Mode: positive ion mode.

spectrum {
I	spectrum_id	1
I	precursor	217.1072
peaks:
55.0545/3.61 "C4H7+ (C6H10O5 lost)"
70.9582/4.89
72.9370/4.21
83.0493/7.86 "C5H7O+ (C5H10O4 lost)"
89.0597/5.97 "C4H9O2+ (C6H8O3 lost)"
99.0806/24.18 "C6H11O+ (C4H6O4 lost)"
101.0600/7.00 "C5H9O2+ (C5H8O3 lost)"
111.0442/35.89 "C6H7O2+ (C4H10O3 lost)"
127.0759/3.50 "C7H11O2+ (C3H6O3 lost)"
129.0546/6.01 "C6H9O3+ (C4H8O2 lost)"
144.9974/4.90
155.0704/63.38 "C8H11O3+ (C2H6O2 lost)"
160.9164/6.16
173.0809/48.83 "C8H13O4+ (C2H4O lost)"
174.9336/5.92
185.0041/9.19
186.9687/9.35
189.0231/19.57
199.0983/6.23
202.9640/17.33
203.0164/21.24
217.1061/100.00 "precursor"
}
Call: Ion formula probably C10H17O5+. (p = 0.80) The spectrum may be mixed. tR 439 s. CE 32.
Candidates, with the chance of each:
  7% CCOC(=O)CC1OOC2(C)CCC1O2 as [M+H]+
  4% bis(2-hydroxyethyl) hexanedioate, O=C(CCCCC(=O)OCCO)OCCO as [M+H-H2O]+
  3% Lactone G (AA-DEG), O=C1CCCCC(=O)OCCOCCO1 as [M+H]+
  86% other

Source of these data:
Organism or sample type: Homo sapiens
Mass spectrometer: Thermo Q Exactive HF-X Orbitrap
Run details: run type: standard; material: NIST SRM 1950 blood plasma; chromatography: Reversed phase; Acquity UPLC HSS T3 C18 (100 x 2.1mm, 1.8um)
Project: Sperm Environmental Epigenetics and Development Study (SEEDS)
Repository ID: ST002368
